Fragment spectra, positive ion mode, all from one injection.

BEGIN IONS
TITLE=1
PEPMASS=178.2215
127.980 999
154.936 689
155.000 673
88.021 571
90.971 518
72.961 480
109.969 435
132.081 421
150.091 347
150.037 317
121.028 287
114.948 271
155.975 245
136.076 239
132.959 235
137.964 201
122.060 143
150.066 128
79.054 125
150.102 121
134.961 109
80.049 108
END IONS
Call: Not annotated. Collision energy 25.

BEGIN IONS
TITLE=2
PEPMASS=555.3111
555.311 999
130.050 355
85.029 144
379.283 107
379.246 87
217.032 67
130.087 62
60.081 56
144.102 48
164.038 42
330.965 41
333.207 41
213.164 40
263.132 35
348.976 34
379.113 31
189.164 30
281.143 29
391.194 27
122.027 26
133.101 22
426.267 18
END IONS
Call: By mass alone: 144.102 C7H14NO2+, 133.101 C10H13+, 130.087 C6H12NO2+, 130.050 C5H8NO3+, 85.029 C4H5O2+, 60.081 C3H10N+. Collision energy 25.

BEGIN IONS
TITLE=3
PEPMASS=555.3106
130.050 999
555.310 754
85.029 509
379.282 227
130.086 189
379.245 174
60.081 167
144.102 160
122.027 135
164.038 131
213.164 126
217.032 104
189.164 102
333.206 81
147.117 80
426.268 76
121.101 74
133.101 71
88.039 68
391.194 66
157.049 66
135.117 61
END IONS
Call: By mass alone: 157.049 C7H9O4+, 147.117 C11H15+, 144.102 C7H14NO2+, 135.117 C10H15+, 133.101 C10H13+, 130.086 C6H12NO2+, 130.050 C5H8NO3+, 121.101 C9H13+, 88.039 C3H6NO2+, 85.029 C4H5O2+, 60.081 C3H10N+. Ranked ion formulas (unconfirmed): C28H47N2O7S+, score 0.40. Collision energy 30.

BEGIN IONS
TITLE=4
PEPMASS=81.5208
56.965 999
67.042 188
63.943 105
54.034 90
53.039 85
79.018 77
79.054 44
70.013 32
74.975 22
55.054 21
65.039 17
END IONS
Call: Unknown. Collision energy 40.

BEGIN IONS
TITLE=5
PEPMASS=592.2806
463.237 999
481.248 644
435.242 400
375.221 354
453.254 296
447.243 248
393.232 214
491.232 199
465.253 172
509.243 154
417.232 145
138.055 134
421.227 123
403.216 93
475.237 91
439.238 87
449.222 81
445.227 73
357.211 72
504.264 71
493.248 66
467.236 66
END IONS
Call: Mass differences fit C5H7NO3 to 463.237. By mass alone: 138.055 C7H8NO2+. Ranked ion formulas (unconfirmed): C27H48NO9P2+, score 0.25. Collision energy 40.

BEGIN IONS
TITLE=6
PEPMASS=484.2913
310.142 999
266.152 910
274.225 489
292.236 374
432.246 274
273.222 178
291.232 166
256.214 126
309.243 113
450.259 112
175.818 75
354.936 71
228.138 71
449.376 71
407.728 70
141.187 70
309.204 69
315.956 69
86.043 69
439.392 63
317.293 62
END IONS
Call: Tentatively Androsterone glucuronide, CC12CCC3C(CCC4CC(OC5OC(C(=O)O)C(O)C(O)C5O)CCC43C)C1CCC2=O or a related isomer (C25H38O8, [M+NH4]+). Confidence 0.61. Collision energy 10.
Ranked candidates for C25H38O8 [M+NH4]+: Androsterone glucuronide, CC12CCC3C(CCC4CC(OC5OC(C(=O)O)C(O)C(O)C5O)CCC43C)C1CCC2=O: 0.30; 5alpha-dihydrotestosterone 17-O-(beta-glucuronate), CC12CCC(=O)CC1CCC1C2CCC2(C)C(OC3OC(C(=O)O)C(O)C(O)C3O)CCC12: 0.04; something else: 0.66
Peaks: 228.138 = C15H18NO+; 266.152 = C15H22O4+•; 273.222 = C19H29O+; 291.232 = C19H31O2+; 309.243 = C19H33O3+; 310.142 = C16H22O6+•

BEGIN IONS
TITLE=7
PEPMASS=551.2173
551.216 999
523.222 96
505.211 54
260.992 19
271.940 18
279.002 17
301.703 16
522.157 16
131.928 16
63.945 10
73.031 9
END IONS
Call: Mass differences fit CO to 523.222, CH2O2 to 505.211. Collision energy 10.

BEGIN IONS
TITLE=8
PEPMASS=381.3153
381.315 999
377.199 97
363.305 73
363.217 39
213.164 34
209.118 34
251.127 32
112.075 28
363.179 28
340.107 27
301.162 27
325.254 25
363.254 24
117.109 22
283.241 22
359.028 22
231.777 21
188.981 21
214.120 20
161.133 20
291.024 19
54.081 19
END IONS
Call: Tentative composition C27H41O+. This scan alone may not settle the call. Collision energy 15.

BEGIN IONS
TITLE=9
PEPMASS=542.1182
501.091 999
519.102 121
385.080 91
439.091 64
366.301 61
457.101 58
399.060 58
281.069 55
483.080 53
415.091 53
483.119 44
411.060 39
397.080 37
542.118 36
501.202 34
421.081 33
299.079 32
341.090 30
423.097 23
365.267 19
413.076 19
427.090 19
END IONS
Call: Ranked ion formulas (unconfirmed): C19H28NO15S+, score 0.14. Collision energy 15.

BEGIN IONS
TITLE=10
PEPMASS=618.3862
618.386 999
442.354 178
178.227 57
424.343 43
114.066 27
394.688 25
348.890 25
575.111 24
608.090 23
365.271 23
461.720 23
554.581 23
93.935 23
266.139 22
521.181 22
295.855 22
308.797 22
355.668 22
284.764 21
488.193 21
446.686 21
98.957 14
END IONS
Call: Mass differences fit C6H8O6 to 442.354. By mass alone: 114.066 C4H8N3O+. Collision energy 15.

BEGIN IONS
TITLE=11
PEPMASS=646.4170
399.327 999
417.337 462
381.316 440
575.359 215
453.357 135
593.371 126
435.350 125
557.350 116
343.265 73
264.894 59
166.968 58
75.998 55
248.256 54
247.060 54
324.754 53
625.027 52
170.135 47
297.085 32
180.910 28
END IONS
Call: Likely formula C33H56O11 ([M+NH4]+, ion C33H60NO11+). Collision energy 15.

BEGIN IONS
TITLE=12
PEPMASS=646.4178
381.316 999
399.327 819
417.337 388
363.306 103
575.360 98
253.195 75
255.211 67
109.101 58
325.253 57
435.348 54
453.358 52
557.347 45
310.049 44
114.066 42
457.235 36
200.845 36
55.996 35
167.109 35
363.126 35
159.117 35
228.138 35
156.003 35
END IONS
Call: Likely formula C33H56O11 ([M+NH4]+, ion C33H60NO11+). Collision energy 25.

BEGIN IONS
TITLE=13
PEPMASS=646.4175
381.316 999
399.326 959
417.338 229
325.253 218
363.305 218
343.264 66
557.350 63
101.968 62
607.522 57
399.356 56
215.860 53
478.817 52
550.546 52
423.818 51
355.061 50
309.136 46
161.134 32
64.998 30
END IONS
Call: Likely formula C33H56O11 ([M+NH4]+, ion C33H60NO11+). Collision energy 25.

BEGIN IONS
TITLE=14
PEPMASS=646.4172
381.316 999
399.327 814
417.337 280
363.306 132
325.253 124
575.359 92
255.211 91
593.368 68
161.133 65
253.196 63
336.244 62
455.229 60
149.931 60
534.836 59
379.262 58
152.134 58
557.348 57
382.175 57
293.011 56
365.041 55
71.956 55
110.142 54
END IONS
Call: Likely formula C33H56O11 ([M+NH4]+, ion C33H60NO11+). Collision energy 25.

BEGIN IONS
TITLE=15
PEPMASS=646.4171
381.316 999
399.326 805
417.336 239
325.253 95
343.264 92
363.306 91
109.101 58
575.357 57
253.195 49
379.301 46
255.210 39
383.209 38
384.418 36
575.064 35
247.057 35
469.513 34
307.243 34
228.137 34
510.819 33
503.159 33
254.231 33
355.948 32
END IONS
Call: Likely formula C33H56O11 ([M+NH4]+, ion C33H60NO11+). Collision energy 25.

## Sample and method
Study organism: Homo sapiens
Dataset: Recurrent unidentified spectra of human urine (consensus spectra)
